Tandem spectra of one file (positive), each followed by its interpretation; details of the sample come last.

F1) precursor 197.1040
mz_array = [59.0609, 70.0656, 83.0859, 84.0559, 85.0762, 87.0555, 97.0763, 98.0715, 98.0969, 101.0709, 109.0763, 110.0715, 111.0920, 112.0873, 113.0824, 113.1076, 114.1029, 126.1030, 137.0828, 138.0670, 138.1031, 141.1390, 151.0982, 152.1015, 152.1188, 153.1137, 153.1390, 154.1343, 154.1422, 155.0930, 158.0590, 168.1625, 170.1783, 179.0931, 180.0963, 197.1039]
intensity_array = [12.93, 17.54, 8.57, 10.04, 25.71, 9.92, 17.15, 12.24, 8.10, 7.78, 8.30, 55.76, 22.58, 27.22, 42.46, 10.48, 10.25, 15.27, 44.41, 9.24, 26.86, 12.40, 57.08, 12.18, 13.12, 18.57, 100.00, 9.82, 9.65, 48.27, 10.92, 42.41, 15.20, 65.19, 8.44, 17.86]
ann = ["C2H7N2+", "C4H8N+", "C6H11+", "C3H6N3+", "C4H9N2+", "C3H7N2O+", "C5H9N2+", "C4H8N3+", "C6H12N+", "C4H9N2O+", "C6H9N2+", "C5H8N3+", "C6H11N2+", "C5H10N3+", "C4H9N4+", "C6H13N2+", "C5H12N3+", "C6H12N3+", "C6H9N4+", "C6H8N3O+", "C7H12N3+", "", "C7H11N4+", "", "", "C7H13N4+", "", "", "", "C6H11N4O+", "", "", "", "C8H11N4O+", "", "precursor"]
Interpretation: Best ion formula, uncertain: C8H13N4O2+. Retention 7.6 min.

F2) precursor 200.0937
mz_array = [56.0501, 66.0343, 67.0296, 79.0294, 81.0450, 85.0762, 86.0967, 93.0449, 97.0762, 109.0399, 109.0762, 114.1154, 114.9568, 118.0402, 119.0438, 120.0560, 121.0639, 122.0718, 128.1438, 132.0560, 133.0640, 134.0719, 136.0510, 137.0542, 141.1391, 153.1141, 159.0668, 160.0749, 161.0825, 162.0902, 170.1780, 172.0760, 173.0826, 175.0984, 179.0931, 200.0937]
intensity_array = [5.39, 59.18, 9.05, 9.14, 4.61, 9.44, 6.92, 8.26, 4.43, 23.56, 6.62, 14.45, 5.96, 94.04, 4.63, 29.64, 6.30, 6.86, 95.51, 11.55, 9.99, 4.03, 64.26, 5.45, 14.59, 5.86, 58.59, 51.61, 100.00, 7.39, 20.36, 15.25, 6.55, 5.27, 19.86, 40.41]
ann = ["C3H6N+", "C4H4N+", "C3H3N2+", "C4H3N2+", "C4H5N2+", "", "", "C5H5N2+", "", "", "", "", "", "C6H4N3+", "", "C6H6N3+", "", "C6H8N3+", "", "C7H6N3+", "", "C7H8N3+", "", "", "", "", "C8H7N4+", "C8H8N4+•", "C8H9N4+", "", "", "", "C9H9N4+", "", "", "precursor"]
Interpretation: Best ion formula, uncertain: C10H10N5+. May be an in-source fragment. Retention 7.6 min.

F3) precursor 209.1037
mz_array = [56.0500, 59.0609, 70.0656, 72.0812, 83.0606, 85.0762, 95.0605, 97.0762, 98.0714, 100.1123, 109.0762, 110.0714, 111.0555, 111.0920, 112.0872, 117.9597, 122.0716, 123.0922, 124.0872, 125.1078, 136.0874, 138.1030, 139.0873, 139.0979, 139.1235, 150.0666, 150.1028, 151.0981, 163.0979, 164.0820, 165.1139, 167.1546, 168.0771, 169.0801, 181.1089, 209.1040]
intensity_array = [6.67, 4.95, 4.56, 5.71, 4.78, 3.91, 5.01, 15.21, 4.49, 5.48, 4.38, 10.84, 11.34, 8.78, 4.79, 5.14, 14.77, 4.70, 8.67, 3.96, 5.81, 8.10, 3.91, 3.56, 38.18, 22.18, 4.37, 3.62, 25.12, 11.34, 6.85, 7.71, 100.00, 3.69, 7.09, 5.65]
ann = ["C3H6N+", "C2H7N2+", "C4H8N+", "C4H10N+", "C4H7N2+", "", "C5H7N2+", "C5H9N2+", "C4H8N3+", "", "C6H9N2+", "C5H8N3+", "C5H7N2O+", "C6H11N2+", "C5H10N3+", "", "C6H8N3+", "C7H11N2+", "C6H10N3+", "", "C7H10N3+", "C7H12N3+", "", "", "", "C7H8N3O+", "C8H12N3+", "", "C8H11N4+", "C8H10N3O+", "C8H13N4+", "", "C7H10N3O2+", "", "C8H13N4O+", "precursor"]
Interpretation: Best ion formula, uncertain: C9H13N4O2+. Retention 7.7 min.

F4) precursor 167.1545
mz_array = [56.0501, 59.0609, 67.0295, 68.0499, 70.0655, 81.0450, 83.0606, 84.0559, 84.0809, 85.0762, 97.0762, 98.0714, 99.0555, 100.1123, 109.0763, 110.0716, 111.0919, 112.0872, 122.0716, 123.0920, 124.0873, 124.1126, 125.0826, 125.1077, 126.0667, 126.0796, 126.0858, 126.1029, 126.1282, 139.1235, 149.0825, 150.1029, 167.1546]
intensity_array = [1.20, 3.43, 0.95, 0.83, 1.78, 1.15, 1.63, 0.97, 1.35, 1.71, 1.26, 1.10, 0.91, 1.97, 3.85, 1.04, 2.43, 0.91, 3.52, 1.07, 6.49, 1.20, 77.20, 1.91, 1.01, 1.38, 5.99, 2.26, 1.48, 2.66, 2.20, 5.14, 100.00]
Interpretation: Best ion formula, uncertain: C10H19N2+. The call may need more than this one scan. Retention 7.7 min.

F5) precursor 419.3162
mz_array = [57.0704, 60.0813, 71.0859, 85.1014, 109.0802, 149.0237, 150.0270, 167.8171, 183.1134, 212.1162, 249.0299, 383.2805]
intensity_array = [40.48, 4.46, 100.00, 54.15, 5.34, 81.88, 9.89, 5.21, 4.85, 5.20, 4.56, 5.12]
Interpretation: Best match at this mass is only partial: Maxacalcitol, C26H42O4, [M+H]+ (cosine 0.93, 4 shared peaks). Candidate ion formulas, none certain: C26H43O4+ (64% of fragment height). Top candidate: [M+H]+ of C26H42O4. Under C26H43O4+: fragment formulas: 149.0237 C8H5O3+, 85.1014 C6H13+, 71.0859 C5H11+, 57.0704 C4H9+. Retention 7.7 min.

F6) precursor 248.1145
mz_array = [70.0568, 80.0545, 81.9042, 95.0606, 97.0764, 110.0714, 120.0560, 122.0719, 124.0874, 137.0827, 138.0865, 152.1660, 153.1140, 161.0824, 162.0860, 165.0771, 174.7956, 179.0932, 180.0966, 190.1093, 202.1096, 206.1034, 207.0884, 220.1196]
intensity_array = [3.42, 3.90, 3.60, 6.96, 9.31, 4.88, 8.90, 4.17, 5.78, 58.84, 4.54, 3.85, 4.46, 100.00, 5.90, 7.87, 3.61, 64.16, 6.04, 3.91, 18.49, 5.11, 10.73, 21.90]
ann = ["", "", "", "C5H7N2+", "C5H9N2+", "C5H8N3+", "C6H6N3+", "C6H8N3+", "C6H10N3+", "C6H9N4+", "", "", "", "C8H9N4+", "", "C7H9N4O+", "", "C8H11N4O+", "", "", "C10H12N5+", "C9H12N5O+", "C9H11N4O2+", "C10H14N5O+"]
Interpretation: Best ion formula, uncertain: C11H14N5O2+. Retention 7.7 min.

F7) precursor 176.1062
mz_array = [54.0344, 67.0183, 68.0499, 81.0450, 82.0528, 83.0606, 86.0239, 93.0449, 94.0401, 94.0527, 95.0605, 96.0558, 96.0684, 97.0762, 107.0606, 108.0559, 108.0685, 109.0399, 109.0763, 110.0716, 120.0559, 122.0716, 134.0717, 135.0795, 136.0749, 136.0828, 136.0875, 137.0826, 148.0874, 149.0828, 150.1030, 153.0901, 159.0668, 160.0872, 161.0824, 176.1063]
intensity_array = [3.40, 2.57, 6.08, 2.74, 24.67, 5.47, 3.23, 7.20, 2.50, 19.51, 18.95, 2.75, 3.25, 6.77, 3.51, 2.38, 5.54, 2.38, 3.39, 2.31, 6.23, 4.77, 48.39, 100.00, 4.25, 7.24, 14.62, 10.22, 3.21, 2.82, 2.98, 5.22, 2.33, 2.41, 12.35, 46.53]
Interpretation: By mass alone: 161.0824 C8H9N4+, 137.0826 C6H9N4+, 136.0875 C7H10N3+, 134.0717 C7H8N3+, 120.0559 C6H6N3+, 68.0499 C4H6N+. Retention 7.7 min.

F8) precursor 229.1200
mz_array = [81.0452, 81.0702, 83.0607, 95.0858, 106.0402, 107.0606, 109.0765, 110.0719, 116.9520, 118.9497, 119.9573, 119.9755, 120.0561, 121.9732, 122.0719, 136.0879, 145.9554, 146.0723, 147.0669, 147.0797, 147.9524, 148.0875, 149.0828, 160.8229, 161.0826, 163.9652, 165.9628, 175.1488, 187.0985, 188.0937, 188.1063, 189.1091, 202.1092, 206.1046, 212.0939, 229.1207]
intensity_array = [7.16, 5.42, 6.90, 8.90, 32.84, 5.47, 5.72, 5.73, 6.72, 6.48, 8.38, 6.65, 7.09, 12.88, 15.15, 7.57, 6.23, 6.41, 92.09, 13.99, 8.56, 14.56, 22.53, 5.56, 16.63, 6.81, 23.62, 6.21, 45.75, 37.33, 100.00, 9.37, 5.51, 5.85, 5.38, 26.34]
ann = ["C4H5N2+", "C6H9+", "C4H7N2+", "C7H11+", "C5H4N3+", "C6H7N2+", "C6H9N2+", "C5H8N3+", "", "", "", "", "C6H6N3+", "", "C6H8N3+", "C7H10N3+", "", "C8H8N3+", "C7H7N4+", "C8H9N3+•", "", "C8H10N3+", "C7H9N4+", "", "C8H9N4+", "", "", "", "C10H11N4+", "C9H10N5+", "C10H12N4+•", "", "C10H12N5+", "", "C11H10N5+", "precursor"]
Interpretation: Best ion formula, uncertain: C11H13N6+. The call may need more than this one scan. Retention 7.8 min.

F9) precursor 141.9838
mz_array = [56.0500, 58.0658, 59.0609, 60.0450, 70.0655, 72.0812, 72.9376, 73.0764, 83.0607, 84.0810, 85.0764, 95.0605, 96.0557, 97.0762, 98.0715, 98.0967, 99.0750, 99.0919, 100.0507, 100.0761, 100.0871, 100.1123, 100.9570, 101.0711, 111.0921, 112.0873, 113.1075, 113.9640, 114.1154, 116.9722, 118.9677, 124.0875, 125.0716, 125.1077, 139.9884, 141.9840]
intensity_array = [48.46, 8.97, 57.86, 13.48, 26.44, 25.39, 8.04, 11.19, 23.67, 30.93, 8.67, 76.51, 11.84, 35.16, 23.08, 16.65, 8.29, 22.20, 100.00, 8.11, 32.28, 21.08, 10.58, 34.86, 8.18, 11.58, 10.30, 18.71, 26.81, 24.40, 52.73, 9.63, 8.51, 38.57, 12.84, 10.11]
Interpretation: Unassigned. Retention 7.8 min.

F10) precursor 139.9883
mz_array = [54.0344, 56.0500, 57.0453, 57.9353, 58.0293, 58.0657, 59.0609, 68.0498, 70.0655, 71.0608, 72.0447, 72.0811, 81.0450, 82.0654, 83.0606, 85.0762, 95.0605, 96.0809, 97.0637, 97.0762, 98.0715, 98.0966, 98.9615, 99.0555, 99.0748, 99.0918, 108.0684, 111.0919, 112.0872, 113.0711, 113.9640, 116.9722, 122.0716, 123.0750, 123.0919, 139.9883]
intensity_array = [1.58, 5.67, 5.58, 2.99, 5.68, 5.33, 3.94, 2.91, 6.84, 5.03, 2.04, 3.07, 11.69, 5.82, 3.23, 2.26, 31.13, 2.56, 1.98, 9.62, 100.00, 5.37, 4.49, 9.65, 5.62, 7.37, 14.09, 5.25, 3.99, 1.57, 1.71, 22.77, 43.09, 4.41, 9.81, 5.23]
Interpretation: Unassigned. Retention 7.8 min.

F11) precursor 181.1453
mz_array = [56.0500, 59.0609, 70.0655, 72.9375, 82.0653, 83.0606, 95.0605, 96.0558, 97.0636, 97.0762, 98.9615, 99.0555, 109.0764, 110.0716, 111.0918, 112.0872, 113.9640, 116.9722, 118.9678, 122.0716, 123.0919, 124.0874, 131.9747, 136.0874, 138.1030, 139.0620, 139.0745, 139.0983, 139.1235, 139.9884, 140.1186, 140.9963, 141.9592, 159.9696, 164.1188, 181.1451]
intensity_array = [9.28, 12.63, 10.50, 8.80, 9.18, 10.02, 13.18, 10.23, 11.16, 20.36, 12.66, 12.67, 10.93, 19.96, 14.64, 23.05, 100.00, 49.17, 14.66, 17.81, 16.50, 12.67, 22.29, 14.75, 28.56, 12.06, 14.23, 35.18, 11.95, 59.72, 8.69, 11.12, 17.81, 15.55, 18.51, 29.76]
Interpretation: The ion is C9H17N4+. Another ion of the same compound would help confirm this. Retention 7.8 min.

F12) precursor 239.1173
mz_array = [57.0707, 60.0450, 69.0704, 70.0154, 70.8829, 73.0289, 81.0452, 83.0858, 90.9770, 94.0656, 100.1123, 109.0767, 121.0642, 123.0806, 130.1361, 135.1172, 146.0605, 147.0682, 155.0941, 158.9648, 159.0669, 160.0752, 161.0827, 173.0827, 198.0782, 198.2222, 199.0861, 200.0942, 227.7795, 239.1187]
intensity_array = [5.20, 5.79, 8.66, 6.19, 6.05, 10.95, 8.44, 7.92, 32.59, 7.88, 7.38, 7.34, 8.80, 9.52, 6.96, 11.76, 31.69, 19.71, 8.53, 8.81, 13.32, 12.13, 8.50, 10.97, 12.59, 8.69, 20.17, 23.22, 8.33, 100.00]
ann = ["C4H9+", "C2H6NO+", "C5H9+", "", "", "", "C4H5N2+", "", "", "C6H8N+", "", "C6H9N2+", "C8H9O+", "C8H11O+", "", "", "C9H8NO+", "C9H9NO+•", "", "", "", "C10H10NO+", "", "", "", "", "C12H11N2O+", "C12H12N2O+•", "", "precursor"]
Interpretation: C15H15N2O+; most likely C15H14N2O as [M+H]+. No structure assigned. A better scan would help confirm this. Retention 7.8 min.

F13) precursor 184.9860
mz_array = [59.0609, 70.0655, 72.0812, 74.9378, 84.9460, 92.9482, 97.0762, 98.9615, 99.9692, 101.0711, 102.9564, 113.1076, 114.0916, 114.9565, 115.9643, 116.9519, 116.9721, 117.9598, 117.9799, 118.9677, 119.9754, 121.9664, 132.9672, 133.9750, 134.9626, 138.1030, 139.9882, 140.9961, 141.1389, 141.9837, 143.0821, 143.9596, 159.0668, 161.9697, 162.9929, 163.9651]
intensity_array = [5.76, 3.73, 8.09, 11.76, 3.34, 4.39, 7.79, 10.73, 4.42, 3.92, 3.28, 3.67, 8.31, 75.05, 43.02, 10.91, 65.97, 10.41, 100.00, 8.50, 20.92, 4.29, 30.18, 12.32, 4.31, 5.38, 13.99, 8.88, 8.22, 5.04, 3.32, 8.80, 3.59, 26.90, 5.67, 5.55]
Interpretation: Reads as inorganic or metal-containing ion. A better scan would help confirm this. Retention 7.9 min.

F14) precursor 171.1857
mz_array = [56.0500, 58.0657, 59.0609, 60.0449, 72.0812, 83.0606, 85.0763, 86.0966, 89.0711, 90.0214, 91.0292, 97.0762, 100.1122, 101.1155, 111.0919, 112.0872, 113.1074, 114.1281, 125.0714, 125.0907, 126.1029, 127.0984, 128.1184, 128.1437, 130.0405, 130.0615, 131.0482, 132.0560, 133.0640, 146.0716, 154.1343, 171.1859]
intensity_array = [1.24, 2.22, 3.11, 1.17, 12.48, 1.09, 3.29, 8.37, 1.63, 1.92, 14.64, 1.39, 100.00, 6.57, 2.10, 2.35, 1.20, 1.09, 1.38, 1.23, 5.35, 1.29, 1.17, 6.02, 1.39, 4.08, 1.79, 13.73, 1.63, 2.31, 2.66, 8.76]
ann = ["", "", "", "", "C4H10N+", "", "", "C5H12N+", "", "", "", "", "C6H14N+", "", "", "", "", "", "", "", "", "", "", "C8H18N+", "", "", "", "", "", "", "", "precursor"]
Interpretation: C10H23N2+; most likely C10H22N2 as [M+H]+. No structure assigned. Retention 7.9 min.

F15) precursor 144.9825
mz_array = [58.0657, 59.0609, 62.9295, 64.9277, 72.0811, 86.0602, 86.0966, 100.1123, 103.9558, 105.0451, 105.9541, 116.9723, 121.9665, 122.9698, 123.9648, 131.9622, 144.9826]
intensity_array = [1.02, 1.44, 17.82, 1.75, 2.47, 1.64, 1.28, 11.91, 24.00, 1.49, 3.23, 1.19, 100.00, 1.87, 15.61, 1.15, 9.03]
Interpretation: Reads as inorganic or metal-containing ion. Retention 7.9 min.

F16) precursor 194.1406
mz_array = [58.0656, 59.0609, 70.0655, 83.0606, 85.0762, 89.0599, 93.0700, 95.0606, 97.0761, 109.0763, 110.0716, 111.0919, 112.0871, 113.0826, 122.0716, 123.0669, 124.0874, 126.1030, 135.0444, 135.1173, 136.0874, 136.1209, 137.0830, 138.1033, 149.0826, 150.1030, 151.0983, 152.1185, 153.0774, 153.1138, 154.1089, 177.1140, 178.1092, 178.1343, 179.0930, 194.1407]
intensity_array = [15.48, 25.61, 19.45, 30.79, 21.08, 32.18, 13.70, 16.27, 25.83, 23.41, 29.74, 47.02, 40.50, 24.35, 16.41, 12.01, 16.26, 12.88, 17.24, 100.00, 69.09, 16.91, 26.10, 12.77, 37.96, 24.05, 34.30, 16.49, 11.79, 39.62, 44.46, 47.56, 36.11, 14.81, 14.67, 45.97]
ann = ["C3H8N+", "C2H7N2+", "C4H8N+", "C4H7N2+", "C4H9N2+", "", "", "C5H7N2+", "C5H9N2+", "C6H9N2+", "C5H8N3+", "C6H11N2+", "C5H10N3+", "C4H9N4+", "C6H8N3+", "C5H7N4+", "C6H10N3+", "C6H12N3+", "", "", "C7H10N3+", "", "C6H9N4+", "C7H12N3+", "C7H9N4+", "C8H12N3+", "C7H11N4+", "C8H14N3+", "", "C7H13N4+", "C6H12N5+", "", "C8H12N5+", "", "", "precursor"]
Interpretation: The ion is C9H16N5+. A better scan would help confirm this. Retention 8.0 min.

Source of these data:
Instrument: Q Exactive
Sample: run type: blank
Project: U19 T1000 Serum Untargeted Metabolomics
